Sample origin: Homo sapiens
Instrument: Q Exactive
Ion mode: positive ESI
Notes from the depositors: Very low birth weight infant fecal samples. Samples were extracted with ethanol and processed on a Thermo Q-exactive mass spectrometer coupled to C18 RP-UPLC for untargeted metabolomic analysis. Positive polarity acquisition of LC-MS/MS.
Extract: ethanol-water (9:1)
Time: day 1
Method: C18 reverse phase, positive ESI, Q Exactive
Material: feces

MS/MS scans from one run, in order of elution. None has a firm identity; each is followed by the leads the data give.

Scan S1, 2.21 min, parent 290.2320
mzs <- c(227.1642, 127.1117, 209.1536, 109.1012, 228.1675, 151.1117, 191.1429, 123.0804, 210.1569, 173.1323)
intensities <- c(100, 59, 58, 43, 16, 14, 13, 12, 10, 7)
C15H32NO4+; most likely C15H28O4 as [M+NH4]+. No structure assigned. Confidence 0.85.
Assigned peaks: m/z 109.1012 C8H13+ loss of C7H19NO4; m/z 123.0804 C8H11O+ loss of C7H21NO3; m/z 127.1117 C8H15O+ loss of C7H17NO3; m/z 151.1117 C10H15O+ loss of C5H17NO3; m/z 173.1323 C13H17+ loss of C2H15NO4; m/z 191.1429 C13H19O+ loss of C2H13NO3; m/z 209.1536 C13H21O2+ loss of C2H11NO2; m/z 227.1642 C13H23O3+ loss of C2H9NO

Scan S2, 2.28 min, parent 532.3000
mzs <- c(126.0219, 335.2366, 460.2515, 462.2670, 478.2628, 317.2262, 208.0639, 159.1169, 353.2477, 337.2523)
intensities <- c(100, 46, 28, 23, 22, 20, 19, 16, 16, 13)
Low-mass fragments fit 159.1169 C12H15+.

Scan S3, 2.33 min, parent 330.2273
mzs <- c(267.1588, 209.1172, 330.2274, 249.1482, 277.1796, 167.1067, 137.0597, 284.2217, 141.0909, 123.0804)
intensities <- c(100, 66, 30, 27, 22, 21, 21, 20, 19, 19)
C17H32NO5+; most likely C17H28O5 as [M+NH4]+. No structure assigned. Confidence 0.83.
Assigned peaks: m/z 123.0804 C8H11O+; m/z 137.0597 C8H9O2+ loss of C9H23NO3; m/z 141.0909 C8H13O2+ loss of C9H19NO3; m/z 167.1067 C10H15O2+ loss of C7H17NO3; m/z 249.1482 C15H21O3+ loss of C2H11NO2; m/z 267.1588 C15H23O4+ loss of C2H9NO; m/z 277.1796 C17H25O3+ loss of 2 H2O + NH3; m/z 284.2217 C16H30NO3+ loss of CH2O2; m/z 330.2274 precursor
Candidates for C17H28O5 [M+NH4]+, with the chance of each: 0.22 Arteether, CCOC1OC2OC3(C)CCC4C(C)CCC(C1C)C24OO3; 0.78 something else

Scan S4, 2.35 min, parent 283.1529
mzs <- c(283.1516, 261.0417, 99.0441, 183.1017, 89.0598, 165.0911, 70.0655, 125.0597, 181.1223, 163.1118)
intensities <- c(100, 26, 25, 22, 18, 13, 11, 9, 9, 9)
Low-mass fragments fit 89.0598 C4H9O2+, 70.0655 C4H8N+. Commonly read as 89.0598 (polyethylene glycol unit), 70.0655 (proline immonium), though other structures fit.

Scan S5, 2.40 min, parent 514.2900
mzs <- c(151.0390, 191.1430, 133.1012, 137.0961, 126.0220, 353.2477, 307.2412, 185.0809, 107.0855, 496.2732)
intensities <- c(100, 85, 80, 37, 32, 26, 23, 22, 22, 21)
Low-mass fragments fit 133.1012 C10H13+, 107.0855 C8H11+. Formula candidates: C26H45NO7P+ 0.11.

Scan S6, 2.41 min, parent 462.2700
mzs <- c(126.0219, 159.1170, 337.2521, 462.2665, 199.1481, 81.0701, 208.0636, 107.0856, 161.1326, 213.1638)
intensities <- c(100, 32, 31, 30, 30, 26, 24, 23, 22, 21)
Best ion formula, uncertain: C26H40NO4S+. Confidence 0.64.
Assigned peaks: m/z 81.0701 C6H9+; m/z 107.0856 C8H11+; m/z 126.0219 C2H8NO3S+; m/z 159.1170 C12H15+; m/z 161.1326 C12H17+; m/z 199.1481 C15H19+; m/z 208.0636 C7H14NO4S+; m/z 213.1638 C16H21+; m/z 337.2521 C24H33O+ loss of C2H7NO3S; m/z 462.2665 precursor

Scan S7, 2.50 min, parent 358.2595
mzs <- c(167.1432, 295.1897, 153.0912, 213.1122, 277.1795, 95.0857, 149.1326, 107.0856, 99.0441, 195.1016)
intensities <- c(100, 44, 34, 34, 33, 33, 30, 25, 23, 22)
C19H36NO5+; most likely C19H32O5 as [M+NH4]+. No structure assigned. Confidence 0.75.
Assigned peaks: m/z 95.0857 C7H11+; m/z 99.0441 C5H7O2+; m/z 107.0856 C8H11+; m/z 149.1326 C11H17+; m/z 153.0912 C9H13O2+; m/z 167.1432 C11H19O+ loss of C8H17NO4; m/z 195.1016 C11H15O3+ loss of C8H21NO2; m/z 213.1122 C11H17O4+ loss of C8H19NO; m/z 277.1795 C17H25O3+ loss of C2H11NO2; m/z 295.1897 C17H27O4+ loss of C2H9NO

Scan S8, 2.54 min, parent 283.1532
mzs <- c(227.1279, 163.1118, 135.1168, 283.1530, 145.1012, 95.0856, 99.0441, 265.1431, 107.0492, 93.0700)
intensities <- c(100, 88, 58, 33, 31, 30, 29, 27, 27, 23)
C15H23O5+; most likely C15H22O5 as [M+H]+. No structure assigned. Confidence 0.80.
Assigned peaks: m/z 93.0700 C7H9+ loss of C8H14O5; m/z 95.0856 C7H11+ loss of C8H12O5; m/z 99.0441 C5H7O2+ loss of C10H16O3; m/z 107.0492 C7H7O+ loss of C8H16O4; m/z 135.1168 C10H15+ loss of C5H8O5; m/z 145.1012 C11H13+ loss of C4H10O5; m/z 163.1118 C11H15O+ loss of C4H8O4; m/z 227.1279 C12H19O4+ loss of C3H4O; m/z 265.1431 C15H21O4+ loss of H2O; m/z 283.1530 precursor
Candidates for C15H22O5 [M+H]+, with the chance of each: 0.32 artemisinin, CC1CCC2C(C)C(=O)OC3OC4(C)CCC1C32OO4; 0.08 (3-acetyloxy-5-hydroxy-7-methyl-1-adamantyl) acetate, CC(=O)OC12CC3(C)CC(O)(C1)CC(OC(C)=O)(C3)C2; 0.04 ethyl 8-(3-hydroxy-5-oxocyclopenten-1-yl)-2-oxooctanoate, CCOC(=O)C(=O)CCCCCCC1=CC(O)CC1=O; 0.04 O=C(CCC1CO1)C1CCCCC1C(=O)OCC1CO1; 0.52 something else

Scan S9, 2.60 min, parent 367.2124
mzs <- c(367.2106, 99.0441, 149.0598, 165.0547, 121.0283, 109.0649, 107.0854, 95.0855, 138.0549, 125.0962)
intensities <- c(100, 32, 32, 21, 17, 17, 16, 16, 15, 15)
C20H31O6+; most likely C20H30O6 as [M+H]+. No structure assigned. Confidence 0.79.
Assigned peaks: m/z 95.0855 C7H11+; m/z 99.0441 C5H7O2+; m/z 107.0854 C8H11+; m/z 109.0649 C7H9O+; m/z 121.0283 C7H5O2+; m/z 125.0962 C8H13O+; m/z 149.0598 C9H9O2+; m/z 165.0547 C9H9O3+; m/z 367.2106 precursor

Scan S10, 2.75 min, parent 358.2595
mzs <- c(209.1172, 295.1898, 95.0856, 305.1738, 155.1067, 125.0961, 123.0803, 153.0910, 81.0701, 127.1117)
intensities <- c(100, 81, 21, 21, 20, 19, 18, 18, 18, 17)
Best ion formula, uncertain: C19H36NO5+. Confidence 0.55.
Assigned peaks: m/z 81.0701 C6H9+; m/z 95.0856 C7H11+; m/z 123.0803 C8H11O+; m/z 125.0961 C8H13O+; m/z 127.1117 C8H15O+; m/z 153.0910 C9H13O2+; m/z 155.1067 C9H15O2+; m/z 295.1898 C17H27O4+ loss of C2H9NO

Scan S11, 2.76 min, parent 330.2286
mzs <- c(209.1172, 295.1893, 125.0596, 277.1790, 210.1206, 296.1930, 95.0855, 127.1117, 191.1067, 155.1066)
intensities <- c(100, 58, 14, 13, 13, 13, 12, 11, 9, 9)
C17H32NO5+; most likely C17H28O5 as [M+NH4]+. No structure assigned. Much of the strong signal is not assigned to this ion.

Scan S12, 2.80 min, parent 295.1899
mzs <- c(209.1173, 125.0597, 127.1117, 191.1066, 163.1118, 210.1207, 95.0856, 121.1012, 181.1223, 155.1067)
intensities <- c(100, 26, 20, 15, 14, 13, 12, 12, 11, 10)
C17H27O4+; most likely C17H26O4 as [M+H]+. No structure assigned. Confidence 0.87.
Assigned peaks: m/z 95.0856 C7H11+; m/z 121.1012 C9H13+ loss of C8H14O4; m/z 125.0597 C7H9O2+ loss of C10H18O2; m/z 127.1117 C8H15O+ loss of C9H12O3; m/z 155.1067 C9H15O2+ loss of C8H12O2; m/z 163.1118 C11H15O+ loss of C6H12O3; m/z 181.1223 C11H17O2+ loss of C6H10O2; m/z 191.1066 C12H15O2+ loss of C5H12O2; m/z 209.1173 C12H17O3+ loss of C5H10O

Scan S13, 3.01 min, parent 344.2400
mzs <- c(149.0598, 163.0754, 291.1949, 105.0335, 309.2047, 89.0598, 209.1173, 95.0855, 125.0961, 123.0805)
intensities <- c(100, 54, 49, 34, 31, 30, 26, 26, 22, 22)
Mass differences fit H2O + NH3 to 309.2047. Low-mass fragments fit 95.0855 C7H11+, 89.0598 C4H9O2+. Commonly read as 89.0598 (polyethylene glycol unit), though other structures fit.

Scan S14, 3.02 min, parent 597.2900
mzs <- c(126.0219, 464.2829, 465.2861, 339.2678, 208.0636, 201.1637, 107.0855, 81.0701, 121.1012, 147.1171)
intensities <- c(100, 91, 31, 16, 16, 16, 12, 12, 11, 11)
[M+NH4]+ of C26H45NO9S2; probably Taurochenodeoxycholic acid 3-sulfate, CC(CCC(=O)NCCS(=O)(=O)O)C1CCC2C3C(O)CC4CC(OS(=O)(=O)O)CCC4(C)C3CCC12C or a near isomer. Confidence 0.89.
Assigned peaks: m/z 81.0701 C6H9+; m/z 107.0855 C8H11+; m/z 121.1012 C9H13+; m/z 126.0219 C2H8NO3S+; m/z 147.1171 C11H15+; m/z 201.1637 C15H21+; m/z 208.0636 C7H14NO4S+; m/z 339.2678 C24H35O+; m/z 464.2829 C22H42NO9+ loss of C4H7NS2
Candidates for C26H45NO9S2 [M+NH4]+, with the chance of each: 0.38 Taurochenodeoxycholic acid 3-sulfate, CC(CCC(=O)NCCS(=O)(=O)O)C1CCC2C3C(O)CC4CC(OS(=O)(=O)O)CCC4(C)C3CCC12C; 0.12 Taurochenodeoxycholic acid 7-sulfate, CC(CCC(=O)NCCS(=O)(=O)O)C1CCC2C3C(OS(=O)(=O)O)CC4CC(O)CCC4(C)C3CCC12C; 0.09 taurodeoxycholic acid 3-sulfate, CC(CCC(=O)NCCS(=O)(=O)O)C1CCC2C3CCC4CC(OS(=O)(=O)O)CCC4(C)C3CC(O)C12C; 0.41 something else

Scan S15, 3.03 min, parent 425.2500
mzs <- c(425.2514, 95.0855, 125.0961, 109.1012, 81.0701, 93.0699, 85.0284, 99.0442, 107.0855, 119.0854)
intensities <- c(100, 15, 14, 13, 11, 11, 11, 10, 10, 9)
Best ion formula, uncertain: C21H38NaO7+. This ion alone may not settle the call. Confidence 0.61.
Assigned peaks: m/z 81.0701 C6H9+; m/z 85.0284 C4H5O2+; m/z 93.0699 C7H9+; m/z 95.0855 C7H11+; m/z 99.0442 C5H7O2+; m/z 107.0855 C8H11+; m/z 109.1012 C8H13+; m/z 119.0854 C9H11+; m/z 125.0961 C8H13O+; m/z 425.2514 precursor

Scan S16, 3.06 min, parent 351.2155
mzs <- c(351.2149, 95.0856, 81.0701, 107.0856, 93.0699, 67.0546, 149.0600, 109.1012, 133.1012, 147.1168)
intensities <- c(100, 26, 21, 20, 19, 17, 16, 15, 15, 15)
Best ion formula, uncertain: C18H32NaO5+. Confidence 0.56.
Assigned peaks: m/z 67.0546 C5H7+; m/z 81.0701 C6H9+; m/z 93.0699 C7H9+; m/z 95.0856 C7H11+; m/z 107.0856 C8H11+; m/z 109.1012 C8H13+; m/z 133.1012 C10H13+; m/z 147.1168 C11H15+; m/z 149.0600 C9H9O2+; m/z 351.2149 precursor

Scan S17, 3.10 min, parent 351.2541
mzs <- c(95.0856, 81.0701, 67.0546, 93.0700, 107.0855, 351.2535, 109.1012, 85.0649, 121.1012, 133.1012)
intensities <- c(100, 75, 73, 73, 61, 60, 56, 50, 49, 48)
Low-mass fragments fit 133.1012 C10H13+, 121.1012 C9H13+, 109.1012 C8H13+, 107.0855 C8H11+, 95.0856 C7H11+, 93.0700 C7H9+, 81.0701 C6H9+, 67.0546 C5H7+.

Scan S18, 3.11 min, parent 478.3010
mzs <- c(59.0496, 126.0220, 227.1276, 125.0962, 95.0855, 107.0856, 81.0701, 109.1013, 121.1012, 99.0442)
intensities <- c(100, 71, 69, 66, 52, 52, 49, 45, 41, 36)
C23H44NO9+; most likely C23H40O9 as [M+NH4]+. No structure assigned. Confidence 0.83.
Assigned peaks: m/z 59.0496 C3H7O+; m/z 81.0701 C6H9+; m/z 95.0855 C7H11+; m/z 99.0442 C5H7O2+; m/z 107.0856 C8H11+; m/z 109.1013 C8H13+; m/z 121.1012 C9H13+; m/z 125.0962 C8H13O+; m/z 227.1276 C12H19O4+

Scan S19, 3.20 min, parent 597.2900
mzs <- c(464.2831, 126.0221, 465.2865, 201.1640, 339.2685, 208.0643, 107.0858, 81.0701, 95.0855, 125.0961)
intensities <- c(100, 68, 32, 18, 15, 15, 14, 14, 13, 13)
[M+NH4]+ of C26H45NO9S2; probably Taurochenodeoxycholic acid 3-sulfate, CC(CCC(=O)NCCS(=O)(=O)O)C1CCC2C3C(O)CC4CC(OS(=O)(=O)O)CCC4(C)C3CCC12C or a near isomer. Confidence 0.87.
Assigned peaks: m/z 81.0701 C6H9+; m/z 95.0855 C7H11+; m/z 107.0858 C8H11+; m/z 125.0961 C8H13O+; m/z 126.0221 C2H8NO3S+; m/z 201.1640 C15H21+; m/z 208.0643 C7H14NO4S+; m/z 339.2685 C24H35O+; m/z 464.2831 C22H42NO9+ loss of C4H7NS2
Candidates for C26H45NO9S2 [M+NH4]+, with the chance of each: 0.37 Taurochenodeoxycholic acid 3-sulfate, CC(CCC(=O)NCCS(=O)(=O)O)C1CCC2C3C(O)CC4CC(OS(=O)(=O)O)CCC4(C)C3CCC12C; 0.12 Taurochenodeoxycholic acid 7-sulfate, CC(CCC(=O)NCCS(=O)(=O)O)C1CCC2C3C(OS(=O)(=O)O)CC4CC(O)CCC4(C)C3CCC12C; 0.09 taurodeoxycholic acid 3-sulfate, CC(CCC(=O)NCCS(=O)(=O)O)C1CCC2C3CCC4CC(OS(=O)(=O)O)CCC4(C)C3CC(O)C12C; 0.42 something else

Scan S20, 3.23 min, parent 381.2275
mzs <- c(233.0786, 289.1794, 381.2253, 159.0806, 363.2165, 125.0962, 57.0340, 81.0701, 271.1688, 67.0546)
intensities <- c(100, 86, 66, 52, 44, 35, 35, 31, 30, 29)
Composition C21H33O6+; not identified further. Confidence 0.99.
Assigned peaks: m/z 57.0340 C3H5O+; m/z 67.0546 C5H7+; m/z 81.0701 C6H9+; m/z 125.0962 C8H13O+; m/z 159.0806 C11H11O+; m/z 271.1688 C18H23O2+ loss of C3H10O4; m/z 289.1794 C18H25O3+ loss of C3H8O3; m/z 363.2165 C21H31O5+ loss of H2O; m/z 381.2253 precursor

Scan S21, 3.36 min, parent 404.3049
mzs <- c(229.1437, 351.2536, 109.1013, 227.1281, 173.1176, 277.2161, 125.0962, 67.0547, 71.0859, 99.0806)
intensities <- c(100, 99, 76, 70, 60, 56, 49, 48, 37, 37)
Low-mass fragments fit 109.1013 C8H13+, 71.0859 C5H11+, 67.0547 C5H7+.

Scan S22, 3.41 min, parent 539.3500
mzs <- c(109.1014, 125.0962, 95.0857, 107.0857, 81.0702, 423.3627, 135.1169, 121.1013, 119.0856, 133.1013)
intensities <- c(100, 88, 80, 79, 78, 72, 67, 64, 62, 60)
Best ion formula, uncertain: C30H52O6P+. Confidence 0.53.
Assigned peaks: m/z 81.0702 C6H9+; m/z 95.0857 C7H11+; m/z 107.0857 C8H11+; m/z 109.1014 C8H13+; m/z 119.0856 C9H11+; m/z 121.1013 C9H13+; m/z 125.0962 C8H13O+; m/z 133.1013 C10H13+; m/z 135.1169 C10H15+

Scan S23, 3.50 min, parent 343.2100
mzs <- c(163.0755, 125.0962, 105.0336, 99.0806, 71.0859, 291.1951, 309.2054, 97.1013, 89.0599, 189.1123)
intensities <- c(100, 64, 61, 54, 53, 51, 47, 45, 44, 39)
Best ion formula, uncertain: C18H31O6+. A better scan would help confirm this. Confidence 0.82.
Assigned peaks: m/z 71.0859 C5H11+; m/z 89.0599 C4H9O2+; m/z 97.1013 C7H13+; m/z 99.0806 C6H11O+; m/z 105.0336 C7H5O+; m/z 125.0962 C8H13O+; m/z 163.0755 C10H11O2+ loss of C8H20O4; m/z 189.1123 C9H17O4+ loss of C9H14O2

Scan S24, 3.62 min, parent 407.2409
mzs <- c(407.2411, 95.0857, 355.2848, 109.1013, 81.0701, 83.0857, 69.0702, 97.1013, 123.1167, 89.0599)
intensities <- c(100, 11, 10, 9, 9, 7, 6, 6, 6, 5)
Best ion formula, uncertain: C21H36NaO6+. Confidence 0.64.
Assigned peaks: m/z 69.0702 C5H9+; m/z 81.0701 C6H9+; m/z 83.0857 C6H11+; m/z 95.0857 C7H11+; m/z 97.1013 C7H13+; m/z 109.1013 C8H13+; m/z 123.1167 C9H15+; m/z 407.2411 precursor

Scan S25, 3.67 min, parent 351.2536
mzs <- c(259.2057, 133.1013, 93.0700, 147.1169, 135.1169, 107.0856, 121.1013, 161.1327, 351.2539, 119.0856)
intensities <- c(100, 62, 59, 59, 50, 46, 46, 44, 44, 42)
C21H35O4+; most likely C21H34O4 as [M+H]+. No structure assigned. Confidence 0.93.
Assigned peaks: m/z 93.0700 C7H9+; m/z 107.0856 C8H11+; m/z 119.0856 C9H11+; m/z 121.1013 C9H13+; m/z 133.1013 C10H13+; m/z 135.1169 C10H15+; m/z 147.1169 C11H15+; m/z 161.1327 C12H17+ loss of C9H18O4; m/z 259.2057 C18H27O+ loss of C3H8O3; m/z 351.2539 precursor

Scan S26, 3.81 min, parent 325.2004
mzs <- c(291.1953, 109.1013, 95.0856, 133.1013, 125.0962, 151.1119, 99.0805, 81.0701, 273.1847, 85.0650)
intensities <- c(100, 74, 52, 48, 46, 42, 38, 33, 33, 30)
Best ion formula, uncertain: C18H29O5+. Confidence 0.85.
Assigned peaks: m/z 81.0701 C6H9+; m/z 85.0650 C5H9O+; m/z 95.0856 C7H11+; m/z 99.0805 C6H11O+; m/z 109.1013 C8H13+; m/z 125.0962 C8H13O+; m/z 133.1013 C10H13+ loss of C8H16O5; m/z 151.1119 C10H15O+ loss of C8H14O4

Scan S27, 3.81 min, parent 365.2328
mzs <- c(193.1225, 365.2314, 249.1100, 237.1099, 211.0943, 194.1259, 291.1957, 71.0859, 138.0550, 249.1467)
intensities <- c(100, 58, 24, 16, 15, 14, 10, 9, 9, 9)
Best ion formula, uncertain: C21H33O5+. A better scan would help confirm this. Confidence 0.74.
Assigned peaks: m/z 71.0859 C5H11+; m/z 193.1225 C12H17O2+ loss of C9H16O3; m/z 291.1957 C18H27O3+ loss of C3H6O2; m/z 365.2314 precursor

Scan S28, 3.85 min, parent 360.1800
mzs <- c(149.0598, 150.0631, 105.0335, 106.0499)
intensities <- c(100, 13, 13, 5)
Best ion formula, uncertain: C20H26NO5+. Confidence 0.53.
Assigned peaks: m/z 105.0335 C7H5O+; m/z 106.0499 C3H8NO3+; m/z 149.0598 C9H9O2+

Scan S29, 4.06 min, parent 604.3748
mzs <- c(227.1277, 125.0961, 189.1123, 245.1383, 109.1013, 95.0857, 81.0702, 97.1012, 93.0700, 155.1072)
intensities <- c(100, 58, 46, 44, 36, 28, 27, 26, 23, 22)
Low-mass fragments fit 155.1072 C9H15O2+, 109.1013 C8H13+, 97.1012 C7H13+, 95.0857 C7H11+, 93.0700 C7H9+, 81.0702 C6H9+.

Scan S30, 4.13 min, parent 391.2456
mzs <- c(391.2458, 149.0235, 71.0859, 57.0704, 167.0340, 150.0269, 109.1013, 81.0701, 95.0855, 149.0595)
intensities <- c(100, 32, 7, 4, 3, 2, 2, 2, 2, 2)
C21H36NaO5+; most likely C21H36O5 as [M+Na]+. No structure assigned. A better scan would help confirm this. Confidence 0.88.
Assigned peaks: m/z 57.0704 C4H9+; m/z 71.0859 C5H11+; m/z 81.0701 C6H9+; m/z 95.0855 C7H11+; m/z 109.1013 C8H13+; m/z 149.0235 C8H5O3+; m/z 149.0595 C9H9O2+; m/z 167.0340 C8H7O4+; m/z 391.2458 precursor
